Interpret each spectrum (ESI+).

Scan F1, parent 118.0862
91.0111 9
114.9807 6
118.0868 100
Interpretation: Ion formula probably C5H12NO2+. A better scan would help confirm this. Retention time: 2.7 min.

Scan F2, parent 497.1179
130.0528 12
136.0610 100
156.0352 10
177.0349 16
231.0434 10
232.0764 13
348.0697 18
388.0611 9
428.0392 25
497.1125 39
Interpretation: Ion C18H22N6O9P+, likely [M+H]+ of C18H21N6O9P; structure open. (p = 0.76). Retention time: 2.9 min.
Possible structures for C18H21N6O9P [M+H]+ (probability): 0.43 2-Amino-3-hydroxy-4-methylbenzoyl-AMP, Cc1ccc(C(=O)OP(=O)(O)OCC2OC(n3cnc4c(N)ncnc43)C(O)C2O)c(N)c1O; 0.57 something else
Annotated peaks: 136.0610 C4H10NO4+

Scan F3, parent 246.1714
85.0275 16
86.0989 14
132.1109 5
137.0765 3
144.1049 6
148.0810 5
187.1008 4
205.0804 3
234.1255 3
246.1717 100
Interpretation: The ion is C12H24NO4+. A better scan would help confirm this. Retention time: 3.2 min.

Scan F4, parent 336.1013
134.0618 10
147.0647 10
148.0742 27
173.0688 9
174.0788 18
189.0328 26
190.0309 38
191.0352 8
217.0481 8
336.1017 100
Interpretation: Ion formula probably C15H18N3O4S+. (p = 0.66). Retention time: 3.3 min.
Possible structures for C15H17N3O4S [M+H]+ (probability): 0.12 O=C(O)CNC(=O)C1CSC(Cc2c[nH]c3ccc(O)cc23)N1 (in silico); 0.88 something else
Annotated peaks: 174.0788 C10H10N2O+•; 217.0481 C10H7N3O3+•; 336.1017 precursor

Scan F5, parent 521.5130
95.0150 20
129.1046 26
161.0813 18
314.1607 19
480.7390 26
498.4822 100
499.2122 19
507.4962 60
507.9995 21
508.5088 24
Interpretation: Unknown. Retention time: 3.5 min.

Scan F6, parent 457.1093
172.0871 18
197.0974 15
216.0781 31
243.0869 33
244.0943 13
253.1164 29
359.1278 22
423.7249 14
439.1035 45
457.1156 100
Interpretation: Small ions: 172.0871 C10H10N3+. Retention time: 3.5 min.

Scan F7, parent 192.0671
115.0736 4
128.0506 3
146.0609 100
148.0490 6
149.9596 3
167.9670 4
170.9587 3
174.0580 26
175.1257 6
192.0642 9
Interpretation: Precursor loses H2O to 174.0580, CH2O2 to 146.0609. Retention time: 3.6 min.

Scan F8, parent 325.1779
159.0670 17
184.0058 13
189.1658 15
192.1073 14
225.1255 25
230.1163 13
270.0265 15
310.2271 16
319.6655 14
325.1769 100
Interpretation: Small ions: 159.0670 C8H7N4+. Retention time: 3.6 min.

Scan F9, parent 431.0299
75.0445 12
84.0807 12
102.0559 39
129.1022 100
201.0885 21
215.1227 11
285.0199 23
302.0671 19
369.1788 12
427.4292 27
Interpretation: Small ions: 102.0559 C4H8NO2+, 84.0807 C5H10N+, 75.0445 C3H7O2+. Retention time: 3.9 min.

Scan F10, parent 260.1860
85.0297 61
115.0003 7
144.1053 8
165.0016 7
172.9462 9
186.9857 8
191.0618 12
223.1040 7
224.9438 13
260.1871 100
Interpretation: Ion formula probably C13H26NO4+. Retention time: 3.9 min.

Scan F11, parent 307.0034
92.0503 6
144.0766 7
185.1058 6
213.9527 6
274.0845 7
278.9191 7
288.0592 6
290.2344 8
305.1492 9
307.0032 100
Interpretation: The ion is C10H9ClN4NaO2S+. Another ion of the same compound would help confirm this. Retention time: 4.0 min.

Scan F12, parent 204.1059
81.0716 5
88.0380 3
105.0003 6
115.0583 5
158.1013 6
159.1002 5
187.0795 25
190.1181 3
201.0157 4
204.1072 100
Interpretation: Ion formula probably C9H18NO2S+. (p = 0.84). Retention time: 4.0 min.
Annotated peaks: 105.0003 C3H5O2S+ (loss of C6H13N); 115.0583 C6H11S+ (loss of C3H7NO2); 158.1013 C8H16NS+ (loss of CH2O2); 187.0795 C9H15O2S+ (loss of NH3); 204.1072 precursor

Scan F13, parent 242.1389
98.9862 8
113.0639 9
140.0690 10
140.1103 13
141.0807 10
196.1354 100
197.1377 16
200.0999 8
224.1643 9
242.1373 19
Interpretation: The ion is C12H20NO4+. Retention time: 4.9 min.

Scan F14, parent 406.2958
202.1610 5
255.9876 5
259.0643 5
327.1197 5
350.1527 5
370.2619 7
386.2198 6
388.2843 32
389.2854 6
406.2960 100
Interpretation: Ion formula probably C24H40NO4+. Retention time: 5.2 min.

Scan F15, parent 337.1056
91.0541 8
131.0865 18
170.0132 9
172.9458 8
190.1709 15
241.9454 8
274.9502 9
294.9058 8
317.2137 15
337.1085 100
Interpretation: Small ions: 131.0865 C10H11+, 91.0541 C7H7+. Commonly read as 91.0541 (benzyl or tropylium), though other structures fit. Retention time: 5.4 min.

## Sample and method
Organism or sample type: Mus musculus
Mass spectrometer: Bruker impact HD (Q-TOF)
Preparation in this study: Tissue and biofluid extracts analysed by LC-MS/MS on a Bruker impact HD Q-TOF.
Treatment: saline (vehicle control)
Material: colon
Time: embryonic day 17.5
Study: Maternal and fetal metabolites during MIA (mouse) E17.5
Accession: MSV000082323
